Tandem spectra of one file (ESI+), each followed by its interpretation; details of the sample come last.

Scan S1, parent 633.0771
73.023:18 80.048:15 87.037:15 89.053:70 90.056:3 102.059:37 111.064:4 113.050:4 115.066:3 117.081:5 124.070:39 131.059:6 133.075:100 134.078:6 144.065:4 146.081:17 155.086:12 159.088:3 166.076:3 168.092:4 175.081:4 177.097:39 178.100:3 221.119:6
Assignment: Small ions: 155.086 C12H11+, 146.081 C6H12NO3+. No confident formula. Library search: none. Elutes at 3.1 min.

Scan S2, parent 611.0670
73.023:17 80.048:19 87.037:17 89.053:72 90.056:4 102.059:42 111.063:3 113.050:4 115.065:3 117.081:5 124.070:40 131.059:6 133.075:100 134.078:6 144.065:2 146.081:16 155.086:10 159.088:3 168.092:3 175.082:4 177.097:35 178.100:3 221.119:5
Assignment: Small ions: 155.086 C12H11+, 146.081 C6H12NO3+. No confident formula. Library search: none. Elutes at 3.1 min.

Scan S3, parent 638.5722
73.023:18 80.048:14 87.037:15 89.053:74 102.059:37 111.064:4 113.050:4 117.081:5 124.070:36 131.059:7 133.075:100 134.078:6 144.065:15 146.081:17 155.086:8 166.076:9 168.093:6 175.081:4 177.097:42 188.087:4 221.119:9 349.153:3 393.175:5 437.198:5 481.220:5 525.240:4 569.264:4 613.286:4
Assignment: Small ions: 155.086 C12H11+, 146.081 C6H12NO3+. No confident formula. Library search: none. Elutes at 3.1 min.

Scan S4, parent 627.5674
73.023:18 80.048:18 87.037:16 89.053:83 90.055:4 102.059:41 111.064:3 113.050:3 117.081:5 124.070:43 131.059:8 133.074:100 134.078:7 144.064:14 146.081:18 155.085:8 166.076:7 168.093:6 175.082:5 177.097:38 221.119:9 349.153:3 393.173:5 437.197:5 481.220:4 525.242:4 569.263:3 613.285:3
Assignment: Small ions: 155.085 C12H11+, 146.081 C6H12NO3+. No confident formula. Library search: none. Elutes at 3.1 min.

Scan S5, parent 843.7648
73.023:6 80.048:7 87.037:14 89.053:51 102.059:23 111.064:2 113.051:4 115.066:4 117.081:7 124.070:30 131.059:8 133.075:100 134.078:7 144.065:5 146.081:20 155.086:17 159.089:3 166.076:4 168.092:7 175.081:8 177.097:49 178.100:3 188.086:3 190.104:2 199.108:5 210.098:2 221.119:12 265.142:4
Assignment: Small ions: 155.086 C12H11+, 146.081 C6H12NO3+. No confident formula. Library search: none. Elutes at 3.1 min.

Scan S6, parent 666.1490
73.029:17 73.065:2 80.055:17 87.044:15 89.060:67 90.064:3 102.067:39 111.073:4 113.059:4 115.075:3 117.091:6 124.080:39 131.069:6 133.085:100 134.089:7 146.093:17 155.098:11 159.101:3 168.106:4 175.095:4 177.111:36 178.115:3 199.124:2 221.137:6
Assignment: Small ions: 146.093 C5H12N3O2+, 89.060 C4H9O2+, 87.044 C4H7O2+, 73.029 C3H5O2+. Often a marker: 89.060 (polyethylene glycol unit); isomers are possible. No confident formula. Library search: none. Elutes at 3.1 min.

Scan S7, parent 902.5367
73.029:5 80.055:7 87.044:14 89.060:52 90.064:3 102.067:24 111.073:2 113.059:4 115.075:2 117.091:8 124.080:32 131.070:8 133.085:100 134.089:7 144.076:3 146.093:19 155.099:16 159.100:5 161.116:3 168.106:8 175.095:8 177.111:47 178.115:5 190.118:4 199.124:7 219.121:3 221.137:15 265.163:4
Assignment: Small ions: 146.093 C5H12N3O2+, 89.060 C4H9O2+, 87.044 C4H7O2+, 73.029 C3H5O2+. Often a marker: 89.060 (polyethylene glycol unit); isomers are possible. No confident formula. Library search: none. Elutes at 3.1 min.

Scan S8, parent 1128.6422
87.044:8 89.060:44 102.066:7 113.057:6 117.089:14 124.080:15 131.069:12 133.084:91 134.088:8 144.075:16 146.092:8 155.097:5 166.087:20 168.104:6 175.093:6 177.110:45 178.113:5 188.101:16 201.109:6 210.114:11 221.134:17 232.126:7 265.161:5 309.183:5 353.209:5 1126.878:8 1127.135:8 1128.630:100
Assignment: Small ions: 146.092 C5H12N3O2+, 102.066 C3H8N3O+, 89.060 C4H9O2+, 87.044 C4H7O2+. Often a marker: 89.060 (polyethylene glycol unit); isomers are possible. No confident formula. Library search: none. Elutes at 3.4 min.

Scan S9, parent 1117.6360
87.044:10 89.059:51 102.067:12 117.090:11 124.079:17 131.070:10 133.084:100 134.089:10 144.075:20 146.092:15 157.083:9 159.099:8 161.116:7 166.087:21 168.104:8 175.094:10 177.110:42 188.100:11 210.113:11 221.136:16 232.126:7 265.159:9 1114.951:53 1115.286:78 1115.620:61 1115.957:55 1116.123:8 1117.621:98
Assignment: Small ions: 168.104 C9H14NO2+, 102.067 C3H8N3O+, 87.044 C4H7O2+. No confident formula. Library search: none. Elutes at 3.4 min.

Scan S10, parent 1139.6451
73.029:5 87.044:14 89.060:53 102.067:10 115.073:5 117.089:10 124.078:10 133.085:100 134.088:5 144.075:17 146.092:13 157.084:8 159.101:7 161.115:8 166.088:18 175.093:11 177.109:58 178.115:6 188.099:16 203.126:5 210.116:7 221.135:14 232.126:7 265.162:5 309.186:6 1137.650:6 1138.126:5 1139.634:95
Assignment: Small ions: 89.060 C4H9O2+, 87.044 C4H7O2+, 73.029 C3H5O2+. Often a marker: 89.060 (polyethylene glycol unit); isomers are possible. No confident formula. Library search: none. Elutes at 3.4 min.

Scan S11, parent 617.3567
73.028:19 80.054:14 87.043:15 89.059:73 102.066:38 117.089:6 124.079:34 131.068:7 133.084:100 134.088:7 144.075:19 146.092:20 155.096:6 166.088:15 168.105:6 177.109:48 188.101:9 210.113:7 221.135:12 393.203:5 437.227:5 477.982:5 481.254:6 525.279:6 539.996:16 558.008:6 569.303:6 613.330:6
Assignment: Small ions: 166.088 C9H12NO2+, 102.066 C3H8N3O+, 73.028 C3H5O2+. No confident formula. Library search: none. Elutes at 3.4 min.

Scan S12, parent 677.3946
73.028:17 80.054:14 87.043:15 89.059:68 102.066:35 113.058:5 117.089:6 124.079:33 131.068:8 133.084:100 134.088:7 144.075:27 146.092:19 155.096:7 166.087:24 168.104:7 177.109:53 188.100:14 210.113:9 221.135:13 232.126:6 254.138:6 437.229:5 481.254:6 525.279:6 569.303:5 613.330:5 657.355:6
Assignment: Small ions: 102.066 C3H8N3O+, 73.028 C3H5O2+. No confident formula. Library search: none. Elutes at 3.4 min.

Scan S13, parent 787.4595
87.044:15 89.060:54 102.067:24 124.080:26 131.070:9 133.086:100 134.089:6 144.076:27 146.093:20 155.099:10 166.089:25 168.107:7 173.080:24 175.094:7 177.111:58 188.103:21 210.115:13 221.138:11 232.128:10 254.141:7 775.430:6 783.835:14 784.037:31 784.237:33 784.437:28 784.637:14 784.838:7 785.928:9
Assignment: Small ions: 89.060 C4H9O2+, 87.044 C4H7O2+. Often a marker: 89.060 (polyethylene glycol unit); isomers are possible. No confident formula. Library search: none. Elutes at 3.4 min.

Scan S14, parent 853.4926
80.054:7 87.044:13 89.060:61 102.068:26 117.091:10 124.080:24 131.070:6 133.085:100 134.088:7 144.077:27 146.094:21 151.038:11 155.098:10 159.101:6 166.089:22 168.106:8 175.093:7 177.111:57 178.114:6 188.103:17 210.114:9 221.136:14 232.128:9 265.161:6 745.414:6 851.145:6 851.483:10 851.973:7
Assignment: Small ions: 144.077 C5H10N3O2+, 89.060 C4H9O2+, 87.044 C4H7O2+. Often a marker: 89.060 (polyethylene glycol unit); isomers are possible. No confident formula. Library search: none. Elutes at 3.4 min.

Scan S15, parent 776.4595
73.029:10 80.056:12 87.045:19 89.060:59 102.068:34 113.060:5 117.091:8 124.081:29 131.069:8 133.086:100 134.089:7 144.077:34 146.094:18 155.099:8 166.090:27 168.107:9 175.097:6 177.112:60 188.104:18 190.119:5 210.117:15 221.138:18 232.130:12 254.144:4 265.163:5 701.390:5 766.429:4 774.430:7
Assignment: Small ions: 144.077 C5H10N3O2+, 89.060 C4H9O2+, 87.045 C4H7O2+, 73.029 C3H5O2+. Often a marker: 89.060 (polyethylene glycol unit); isomers are possible. No confident formula. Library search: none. Elutes at 3.5 min.

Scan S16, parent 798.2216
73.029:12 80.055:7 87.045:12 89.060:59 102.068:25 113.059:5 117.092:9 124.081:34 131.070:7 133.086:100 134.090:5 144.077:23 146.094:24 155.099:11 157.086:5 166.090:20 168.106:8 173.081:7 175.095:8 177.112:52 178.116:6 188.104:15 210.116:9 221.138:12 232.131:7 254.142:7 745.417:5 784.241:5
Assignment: Small ions: 144.077 C5H10N3O2+, 117.092 C6H13O2+, 89.060 C4H9O2+, 87.045 C4H7O2+, 73.029 C3H5O2+. Often a marker: 89.060 (polyethylene glycol unit); isomers are possible. No confident formula. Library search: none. Elutes at 3.5 min.

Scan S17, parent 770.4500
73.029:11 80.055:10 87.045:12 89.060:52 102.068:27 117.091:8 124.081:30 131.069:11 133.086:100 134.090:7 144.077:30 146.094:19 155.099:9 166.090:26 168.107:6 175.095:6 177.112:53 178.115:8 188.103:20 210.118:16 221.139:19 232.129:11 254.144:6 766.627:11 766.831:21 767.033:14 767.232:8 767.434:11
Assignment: Small ions: 144.077 C5H10N3O2+, 89.060 C4H9O2+, 87.045 C4H7O2+, 73.029 C3H5O2+. Often a marker: 89.060 (polyethylene glycol unit); isomers are possible. No confident formula. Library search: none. Elutes at 3.5 min.

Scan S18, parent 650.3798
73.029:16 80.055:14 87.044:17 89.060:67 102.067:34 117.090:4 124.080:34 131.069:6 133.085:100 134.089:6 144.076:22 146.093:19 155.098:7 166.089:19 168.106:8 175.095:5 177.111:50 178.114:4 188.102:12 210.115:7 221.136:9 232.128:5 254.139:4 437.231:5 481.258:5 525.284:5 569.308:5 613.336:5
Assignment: Small ions: 146.093 C5H12N3O2+, 89.060 C4H9O2+, 87.044 C4H7O2+, 73.029 C3H5O2+. Often a marker: 89.060 (polyethylene glycol unit); isomers are possible. No confident formula. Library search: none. Elutes at 3.5 min.

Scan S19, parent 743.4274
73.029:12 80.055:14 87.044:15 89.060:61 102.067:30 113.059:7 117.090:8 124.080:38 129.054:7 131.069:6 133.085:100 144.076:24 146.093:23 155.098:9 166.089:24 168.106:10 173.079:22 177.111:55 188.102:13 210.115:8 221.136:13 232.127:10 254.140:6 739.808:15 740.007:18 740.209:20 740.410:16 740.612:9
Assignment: Small ions: 146.093 C5H12N3O2+, 89.060 C4H9O2+, 87.044 C4H7O2+, 73.029 C3H5O2+. Often a marker: 89.060 (polyethylene glycol unit); isomers are possible. No confident formula. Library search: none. Elutes at 3.5 min.
